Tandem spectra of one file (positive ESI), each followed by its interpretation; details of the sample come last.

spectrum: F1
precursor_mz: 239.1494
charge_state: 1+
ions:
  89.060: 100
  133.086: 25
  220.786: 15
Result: Tentatively pentaethylene glycol, OCCOCCOCCOCCOCCO (C10H22O6, [M+H]+). Elutes at 2.1 min.
Annotated peaks: 133.086 C6H13O3+; 89.060 C4H9O2+
Possible structures for C10H22O6 [M+H]+ (probability): pentaethylene glycol, OCCOCCOCCOCCOCCO: 0.50; COCC(O)COCCOCCOCCO: 0.04; something else: 0.46

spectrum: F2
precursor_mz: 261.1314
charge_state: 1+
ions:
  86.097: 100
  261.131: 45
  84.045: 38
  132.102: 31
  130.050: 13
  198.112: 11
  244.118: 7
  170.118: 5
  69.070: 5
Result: Fragments with one fitting formula: 170.118 C9H16NO2+, 132.102 C6H14NO2+, 86.097 C5H12N+, 84.045 C4H6NO+. No formula scored well. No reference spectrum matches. Elutes at 2.1 min.

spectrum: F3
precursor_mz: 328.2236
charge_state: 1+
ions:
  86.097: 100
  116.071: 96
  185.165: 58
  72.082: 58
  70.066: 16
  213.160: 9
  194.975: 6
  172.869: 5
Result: Tentatively Leu-Val-Pro, CC(C)CC(N)C(=O)NC(C(=O)N1CCCC1C(=O)O)C(C)C or a related isomer (C16H29N3O4, [M+H]+). Likely class: Carboxylic acids and derivatives. Elutes at 2.2 min.
Annotated peaks: 213.160 C11H21N2O2+; 185.165 C10H21N2O+; 116.071 C5H10NO2+; 86.097 C5H12N+; 72.082 C4H10N+; 70.066 C4H8N+
Possible structures for C16H29N3O4 [M+H]+ (probability): Ile-Val-Pro, CCC(C)C(N)C(=O)NC(C(=O)N1CCCC1C(=O)O)C(C)C: 0.10; Val-Ile-Pro, CCC(C)C(NC(=O)C(N)C(C)C)C(=O)N1CCCC1C(=O)O: 0.08; Leu-Val-Pro, CC(C)CC(N)C(=O)NC(C(=O)N1CCCC1C(=O)O)C(C)C: 0.06; Val-Leu-Pro, CC(C)CC(NC(=O)C(N)C(C)C)C(=O)N1CCCC1C(=O)O: 0.04; something else: 0.72

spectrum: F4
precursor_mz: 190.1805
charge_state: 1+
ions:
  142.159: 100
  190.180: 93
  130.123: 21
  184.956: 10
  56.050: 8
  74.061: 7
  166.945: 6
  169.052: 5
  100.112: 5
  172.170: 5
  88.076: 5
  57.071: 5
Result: Likely formula C10H23NO2 ([M+H]+, ion C10H24NO2+). Likely class: Organonitrogen compounds. Elutes at 3.3 min.
Annotated peaks: 190.180 precursor; 172.170 C10H22NO+; 142.159 C9H20N+; 130.123 C7H16NO+; 100.112 C6H14N+; 88.076 C4H10NO+; 74.061 C3H8NO+; 57.071 C4H9+; 56.050 C3H6N+
Possible structures for C10H23NO2 [M+H]+ (probability): N-butyl-N-(2-hydroxyethyl)butan-1-amine oxide, CCCC[N+]([O-])(CCO)CCCC (in silico): 0.08; 2-(dibutylamino)ethane-1,1-diol, CCCCN(CCCC)CC(O)O: 0.04; something else: 0.88

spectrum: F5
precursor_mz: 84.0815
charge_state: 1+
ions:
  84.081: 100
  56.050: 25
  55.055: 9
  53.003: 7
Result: Ion formula probably C5H10N+. Elutes at 3.6 min.
Annotated peaks: 84.081 precursor; 56.050 C3H6N+; 55.055 C4H7+
Possible structures for C5H9N [M+H]+ (probability): 2-methyl-1-azabicyclo[1.1.1]pentane, CC1C2CN1C2: 0.11; 1,2,3,6-Tetrahydropyridine, C1=CCNCC1: 0.07; 2-Methylbutyronitrile, CCC(C)C#N: 0.05; something else: 0.77

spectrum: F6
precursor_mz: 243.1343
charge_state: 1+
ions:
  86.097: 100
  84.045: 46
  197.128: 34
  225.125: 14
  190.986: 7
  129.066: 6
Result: Likely formula C11H18N2O4 ([M+H]+, ion C11H19N2O4+). Likely class: Carboxylic acids and derivatives. Elutes at 3.8 min.
Annotated peaks: 225.125 C11H17N2O3+; 197.128 C10H17N2O2+; 129.066 C5H9N2O2+; 86.097 C5H12N+; 84.045 C4H6NO+
Possible structures for C11H18N2O4 [M+H]+ (probability): 3-(5-butan-2-yl-3,6-dioxopiperazin-2-yl)propanoic acid, CCC(C)C1NC(=O)C(CCC(=O)O)NC1=O: 0.07; PyroglutamylIsoleucine, CCC(C)C(NC(=O)C1CCC(=O)N1)C(=O)O: 0.06; Pyroglutamylleucine, CC(C)CC(NC(=O)C1CCC(=O)N1)C(=O)O: 0.05; something else: 0.82

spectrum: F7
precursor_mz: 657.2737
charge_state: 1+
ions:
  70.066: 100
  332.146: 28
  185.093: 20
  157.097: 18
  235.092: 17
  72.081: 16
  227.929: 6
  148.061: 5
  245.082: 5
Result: Ion formula probably C27H41N6O13+. Elutes at 3.8 min.
Annotated peaks: 332.146 C13H22N3O7+; 245.082 C14H13O4+; 185.093 C8H13N2O3+; 157.097 C7H13N2O2+; 148.061 C5H10NO4+; 72.081 C4H10N+; 70.066 C4H8N+

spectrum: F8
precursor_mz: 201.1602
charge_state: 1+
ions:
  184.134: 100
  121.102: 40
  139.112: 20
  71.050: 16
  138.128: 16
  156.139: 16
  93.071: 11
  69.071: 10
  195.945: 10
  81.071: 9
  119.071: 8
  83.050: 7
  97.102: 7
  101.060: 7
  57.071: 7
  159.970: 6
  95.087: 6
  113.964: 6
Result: Tentatively decanediamide, NC(=O)CCCCCCCCC(N)=O (C10H20N2O2, [M+H]+). Likely class: Fatty Acyls. Elutes at 4.4 min.
Annotated peaks: 184.134 C10H18NO2+; 156.139 C9H18NO+; 139.112 C9H15O+; 138.128 C9H16N+; 121.102 C9H13+; 101.060 C5H9O2+; 97.102 C7H13+; 95.087 C7H11+; 93.071 C7H9+; 83.050 C5H7O+; 81.071 C6H9+; 71.050 C4H7O+; 69.071 C5H9+; 57.071 C4H9+
Possible structures for C10H20N2O2 [M+H]+ (probability): decanediamide, NC(=O)CCCCCCCCC(N)=O: 0.60; 2-methylnonanediamide, CC(CCCCCCC(N)=O)C(N)=O: 0.03; something else: 0.37

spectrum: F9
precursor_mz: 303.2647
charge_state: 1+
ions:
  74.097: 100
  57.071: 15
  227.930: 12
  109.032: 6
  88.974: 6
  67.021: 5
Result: Fragments with one fitting formula: 74.097 C4H12N+. Tentative formulas, best first: C16H35N2O3+, score 0.24. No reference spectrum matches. Elutes at 7.7 min.

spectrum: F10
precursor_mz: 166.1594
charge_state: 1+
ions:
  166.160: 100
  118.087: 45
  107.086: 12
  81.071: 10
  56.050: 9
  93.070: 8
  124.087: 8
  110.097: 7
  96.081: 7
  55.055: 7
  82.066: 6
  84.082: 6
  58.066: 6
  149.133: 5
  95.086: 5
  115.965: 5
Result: The ion is C11H20N+. Possibly formed in the source. Elutes at 7.7 min.
Annotated peaks: 166.160 precursor; 149.133 C11H17+; 110.097 C7H12N+; 107.086 C8H11+; 96.081 C6H10N+; 95.086 C7H11+; 93.070 C7H9+; 84.082 C5H10N+; 82.066 C5H8N+; 81.071 C6H9+; 58.066 C3H8N+; 56.050 C3H6N+; 55.055 C4H7+

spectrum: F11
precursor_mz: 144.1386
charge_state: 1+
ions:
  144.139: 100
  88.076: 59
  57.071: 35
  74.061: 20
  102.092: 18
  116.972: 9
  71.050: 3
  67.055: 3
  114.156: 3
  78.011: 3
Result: Ion formula probably C8H18NO+. The call may need more than this one scan. Elutes at 7.9 min.
Annotated peaks: 144.139 precursor; 102.092 C5H12NO+; 88.076 C4H10NO+; 74.061 C3H8NO+; 71.050 C4H7O+; 67.055 C5H7+; 57.071 C4H9+
Possible structures for C8H17NO [M+H]+ (probability): Octanamide, CCCCCCCC(N)=O: 0.35; something else: 0.65

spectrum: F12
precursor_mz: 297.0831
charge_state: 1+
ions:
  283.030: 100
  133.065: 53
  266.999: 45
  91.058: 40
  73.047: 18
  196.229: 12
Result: Likely metal adduct ion. Elutes at 9.2 min.

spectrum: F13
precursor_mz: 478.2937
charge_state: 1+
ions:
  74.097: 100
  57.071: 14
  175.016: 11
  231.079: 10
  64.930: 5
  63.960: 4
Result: Tentative formulas, best first: C23H45NO7P+, score 0.59. If right, neutral C23H44NO7P, [M+H]+. Assuming C23H45NO7P+: fragments: 231.079 C10H16O4P+, 175.016 C6H8O4P+, 74.097 C4H12N+, 57.071 C4H9+. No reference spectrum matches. Elutes at 10.1 min.

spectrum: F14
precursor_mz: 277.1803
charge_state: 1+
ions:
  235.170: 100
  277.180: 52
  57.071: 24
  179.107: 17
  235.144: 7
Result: Tentatively (2,6-ditert-butyl-4-formylphenyl) acetate, CC(=O)Oc1c(C(C)(C)C)cc(C=O)cc1C(C)(C)C or a related isomer (C17H24O3, [M+H]+). Elutes at 10.3 min.
Annotated peaks: 277.180 precursor; 235.170 C15H23O2+; 179.107 C11H15O2+; 57.071 C4H9+
Possible structures for C17H24O3 [M+H]+ (probability): (2,6-ditert-butyl-4-formylphenyl) acetate, CC(=O)Oc1c(C(C)(C)C)cc(C=O)cc1C(C)(C)C: 0.21; (2,4-ditert-butyl-6-formylphenyl) acetate, CC(=O)Oc1c(C=O)cc(C(C)(C)C)cc1C(C)(C)C: 0.05; (3,6-ditert-butyl-2-formylphenyl) acetate, CC(=O)Oc1c(C(C)(C)C)ccc(C(C)(C)C)c1C=O: 0.03; CC(=O)OC=C1C=C(C(C)(C)C)C(=O)C(C(C)(C)C)=C1: 0.03; something else: 0.68

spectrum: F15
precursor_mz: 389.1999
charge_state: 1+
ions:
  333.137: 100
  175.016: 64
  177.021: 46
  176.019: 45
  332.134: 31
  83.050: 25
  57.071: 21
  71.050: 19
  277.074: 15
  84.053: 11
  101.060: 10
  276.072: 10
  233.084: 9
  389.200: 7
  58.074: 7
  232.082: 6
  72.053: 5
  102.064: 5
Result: Neutral losses: C4H8 to 333.137. Fragments with one fitting formula: 101.060 C5H9O2+, 83.050 C5H7O+. No formula scored well. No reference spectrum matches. Elutes at 10.9 min.

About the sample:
Acquired on: Q Exactive HF
Sample metadata: extract: 80% methanol; treatment: CutA protein flow injection; medium: BG11; run type: medium control
Data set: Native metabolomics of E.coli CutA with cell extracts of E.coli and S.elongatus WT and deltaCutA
